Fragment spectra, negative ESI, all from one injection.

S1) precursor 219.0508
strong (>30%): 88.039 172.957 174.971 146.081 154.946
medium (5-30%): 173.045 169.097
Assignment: Mass differences fit CH2O2 to 173.045. Low-mass fragments fit 88.039 C3H6NO2-. Eluted at 541 s. CE 30.

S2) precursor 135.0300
strong (>30%): 135.030 [C5H3N4O- (precursor)] 92.024 [C4H2N3- (loss of HNCO)]
weak (<5%): 99.924 107.035 [C4H3N4- (loss of CO)] 92.049
Assignment: The ion is C5H3N4O-. This scan alone may not settle the call. (p = 0.90) The spectrum may be mixed. Eluted at 544 s. CE 30.

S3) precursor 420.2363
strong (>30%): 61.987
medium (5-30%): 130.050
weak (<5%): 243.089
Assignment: Candidate ion formulas, none certain: C20H38NO6S- 0.26. Eluted at 541 s. CE 30.

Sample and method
Organism or sample type: Mus musculus
Instrument: Thermo Q Exactive Orbitrap
Study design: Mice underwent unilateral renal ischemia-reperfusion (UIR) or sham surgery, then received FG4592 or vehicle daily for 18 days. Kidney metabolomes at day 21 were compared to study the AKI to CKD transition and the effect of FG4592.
Material: kidney
Strain: C57BL/6
Treatment: sham surgery
Time: day 21 after surgery
Method: negative mode
Title: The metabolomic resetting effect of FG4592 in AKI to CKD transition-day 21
